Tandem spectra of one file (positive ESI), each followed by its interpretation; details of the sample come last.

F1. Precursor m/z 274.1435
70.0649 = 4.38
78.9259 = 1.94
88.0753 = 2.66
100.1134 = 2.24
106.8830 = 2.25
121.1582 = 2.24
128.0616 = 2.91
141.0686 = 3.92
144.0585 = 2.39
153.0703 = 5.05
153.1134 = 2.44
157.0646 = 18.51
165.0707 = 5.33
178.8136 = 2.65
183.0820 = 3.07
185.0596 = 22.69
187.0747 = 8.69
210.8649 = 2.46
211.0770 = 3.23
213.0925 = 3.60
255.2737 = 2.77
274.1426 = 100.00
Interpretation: Fragments with one fitting formula: 153.1134 C7H13N4+, 153.0703 C12H9+, 88.0753 C4H10NO+, 70.0649 C4H8N+. Often a marker: 70.0649 (proline immonium); isomers are possible. RT = 1402 s

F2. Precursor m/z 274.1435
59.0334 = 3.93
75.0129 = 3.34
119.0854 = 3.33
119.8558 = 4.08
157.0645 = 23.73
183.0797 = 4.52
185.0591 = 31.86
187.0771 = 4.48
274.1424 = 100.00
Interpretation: Fragments with one fitting formula: 157.0645 C11H9O+, 119.0854 C9H11+. RT = 1322 s

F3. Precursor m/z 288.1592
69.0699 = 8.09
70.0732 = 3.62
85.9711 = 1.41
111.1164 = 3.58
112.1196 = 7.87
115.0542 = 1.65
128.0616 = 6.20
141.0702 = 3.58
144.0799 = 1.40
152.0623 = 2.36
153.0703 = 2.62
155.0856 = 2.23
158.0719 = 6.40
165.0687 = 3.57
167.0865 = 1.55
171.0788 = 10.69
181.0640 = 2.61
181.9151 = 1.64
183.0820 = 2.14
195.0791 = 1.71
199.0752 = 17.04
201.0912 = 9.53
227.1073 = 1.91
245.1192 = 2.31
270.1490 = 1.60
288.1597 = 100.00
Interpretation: Fragments with one fitting formula: 155.0856 C12H11+, 153.0703 C12H9+, 141.0702 C11H9+, 115.0542 C9H7+, 111.1164 C8H15+, 69.0699 C5H9+. RT = 1140 s

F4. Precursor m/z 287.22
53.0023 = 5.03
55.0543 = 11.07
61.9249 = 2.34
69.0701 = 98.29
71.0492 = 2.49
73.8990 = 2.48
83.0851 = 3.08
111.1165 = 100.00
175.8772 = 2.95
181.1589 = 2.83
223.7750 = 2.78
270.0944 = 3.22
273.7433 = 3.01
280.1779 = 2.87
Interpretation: Fragments with one fitting formula: 111.1165 C8H15+, 69.0701 C5H9+, 55.0543 C4H7+. RT = 1088 s

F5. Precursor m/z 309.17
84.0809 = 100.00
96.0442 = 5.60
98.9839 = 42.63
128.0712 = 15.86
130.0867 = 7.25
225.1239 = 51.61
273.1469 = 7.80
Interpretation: Fragments with one fitting formula: 130.0867 C6H12NO2+, 96.0442 C5H6NO+, 84.0809 C5H10N+. Often a marker: 84.0809 (lysine or pipecolate immonium); isomers are possible. RT = 916 s

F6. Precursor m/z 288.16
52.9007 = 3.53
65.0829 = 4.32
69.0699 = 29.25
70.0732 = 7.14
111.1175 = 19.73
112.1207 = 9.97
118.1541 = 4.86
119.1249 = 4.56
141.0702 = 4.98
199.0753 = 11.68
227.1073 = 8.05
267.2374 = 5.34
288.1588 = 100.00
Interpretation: Fragments with one fitting formula: 141.0702 C11H9+, 69.0699 C5H9+. RT = 1281 s

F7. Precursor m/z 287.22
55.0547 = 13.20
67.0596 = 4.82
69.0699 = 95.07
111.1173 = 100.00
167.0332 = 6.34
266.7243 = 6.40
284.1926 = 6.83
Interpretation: Fragments with one fitting formula: 69.0699 C5H9+, 55.0547 C4H7+. RT = 1433 s

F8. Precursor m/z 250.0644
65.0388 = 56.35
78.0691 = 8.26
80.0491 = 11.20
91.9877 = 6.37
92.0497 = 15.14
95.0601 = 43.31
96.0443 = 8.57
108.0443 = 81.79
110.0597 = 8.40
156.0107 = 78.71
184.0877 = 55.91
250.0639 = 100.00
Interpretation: Fragments with one fitting formula: 110.0597 C6H8NO+, 108.0443 C6H6NO+, 96.0443 C5H6NO+, 95.0601 C5H7N2+, 92.0497 C6H6N+, 80.0491 C5H6N+, 65.0388 C5H5+. RT = 1347 s

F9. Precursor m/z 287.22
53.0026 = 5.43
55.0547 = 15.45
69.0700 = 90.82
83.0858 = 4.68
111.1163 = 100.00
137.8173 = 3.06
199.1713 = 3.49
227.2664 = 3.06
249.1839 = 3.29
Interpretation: Fragments with one fitting formula: 111.1163 C8H15+, 69.0700 C5H9+, 55.0547 C4H7+. RT = 947 s

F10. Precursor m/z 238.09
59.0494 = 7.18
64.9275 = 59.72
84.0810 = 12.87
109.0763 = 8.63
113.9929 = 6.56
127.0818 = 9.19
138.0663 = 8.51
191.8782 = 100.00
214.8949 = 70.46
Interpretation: Fragments with one fitting formula: 138.0663 C6H8N3O+, 84.0810 C5H10N+, 59.0494 C3H7O+. RT = 845 s

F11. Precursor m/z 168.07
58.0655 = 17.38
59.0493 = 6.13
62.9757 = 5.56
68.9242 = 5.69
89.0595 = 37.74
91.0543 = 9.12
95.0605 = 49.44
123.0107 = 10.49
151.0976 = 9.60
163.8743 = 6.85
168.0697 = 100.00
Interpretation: Fragments with one fitting formula: 95.0605 C5H7N2+, 91.0543 C7H7+, 89.0595 C4H9O2+, 59.0493 C3H7O+, 58.0655 C3H8N+. Often a marker: 91.0543 (benzyl or tropylium), 89.0595 (polyethylene glycol unit); isomers are possible. RT = 1440 s

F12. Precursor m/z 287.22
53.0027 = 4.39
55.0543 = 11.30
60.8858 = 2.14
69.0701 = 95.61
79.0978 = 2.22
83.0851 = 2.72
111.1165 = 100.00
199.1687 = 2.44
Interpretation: Fragments with one fitting formula: 111.1165 C8H15+, 69.0701 C5H9+, 55.0543 C4H7+. RT = 1135 s

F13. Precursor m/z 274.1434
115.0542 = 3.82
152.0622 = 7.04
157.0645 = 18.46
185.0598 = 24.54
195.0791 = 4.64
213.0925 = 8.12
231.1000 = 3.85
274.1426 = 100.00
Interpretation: Fragments with one fitting formula: 157.0645 C11H9O+, 115.0542 C9H7+. RT = 1290 s

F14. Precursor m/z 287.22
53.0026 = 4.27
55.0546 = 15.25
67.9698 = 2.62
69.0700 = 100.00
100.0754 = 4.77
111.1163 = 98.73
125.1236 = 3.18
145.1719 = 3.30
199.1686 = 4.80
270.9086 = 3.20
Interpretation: Fragments with one fitting formula: 111.1163 C8H15+, 69.0700 C5H9+, 55.0546 C4H7+. RT = 914 s

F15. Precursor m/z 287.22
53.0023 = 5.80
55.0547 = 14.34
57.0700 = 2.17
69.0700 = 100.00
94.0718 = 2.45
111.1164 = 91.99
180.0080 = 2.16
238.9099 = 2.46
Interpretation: Fragments with one fitting formula: 111.1164 C8H15+, 69.0700 C5H9+, 55.0547 C4H7+. RT = 993 s

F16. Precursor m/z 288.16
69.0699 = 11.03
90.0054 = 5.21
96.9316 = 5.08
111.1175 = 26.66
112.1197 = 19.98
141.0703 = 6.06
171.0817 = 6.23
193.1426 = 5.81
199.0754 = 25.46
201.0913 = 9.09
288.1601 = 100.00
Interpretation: Fragments with one fitting formula: 141.0703 C11H9+, 69.0699 C5H9+. RT = 1250 s

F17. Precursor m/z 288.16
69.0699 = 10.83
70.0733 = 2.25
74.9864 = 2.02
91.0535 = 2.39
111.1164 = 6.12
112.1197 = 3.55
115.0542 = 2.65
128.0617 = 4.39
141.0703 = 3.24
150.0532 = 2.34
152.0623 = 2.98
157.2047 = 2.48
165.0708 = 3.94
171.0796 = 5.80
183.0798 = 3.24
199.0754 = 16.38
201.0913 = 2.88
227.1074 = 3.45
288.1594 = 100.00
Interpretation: Fragments with one fitting formula: 141.0703 C11H9+, 115.0542 C9H7+, 111.1164 C8H15+, 69.0699 C5H9+. RT = 1187 s

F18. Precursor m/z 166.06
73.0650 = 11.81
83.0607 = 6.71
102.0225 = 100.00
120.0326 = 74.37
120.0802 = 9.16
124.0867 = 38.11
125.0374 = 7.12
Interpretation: Fragments with one fitting formula: 83.0607 C4H7N2+, 73.0650 C4H9O+. RT = 848 s

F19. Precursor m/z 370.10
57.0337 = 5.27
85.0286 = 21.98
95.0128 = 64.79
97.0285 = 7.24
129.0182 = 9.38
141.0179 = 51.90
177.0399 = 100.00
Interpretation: Fragments with one fitting formula: 129.0182 C5H5O4+, 97.0285 C5H5O2+, 95.0128 C5H3O2+, 85.0286 C4H5O2+, 57.0337 C3H5O+. RT = 856 s

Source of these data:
Organism or sample type: Homo sapiens
MS platform: Q Exactive
Study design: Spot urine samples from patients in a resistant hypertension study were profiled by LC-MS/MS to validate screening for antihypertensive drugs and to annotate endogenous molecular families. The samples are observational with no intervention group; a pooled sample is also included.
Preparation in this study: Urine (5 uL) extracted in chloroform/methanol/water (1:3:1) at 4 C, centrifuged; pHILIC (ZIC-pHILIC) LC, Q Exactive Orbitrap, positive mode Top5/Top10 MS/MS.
Material: urine
Extract: chloroform/methanol/water (1:3:1)
Clinical group: resistant hypertension patients
Method: pHILIC, Q Exactive, positive mode MS/MS
Smoking: NonSmoker
Study: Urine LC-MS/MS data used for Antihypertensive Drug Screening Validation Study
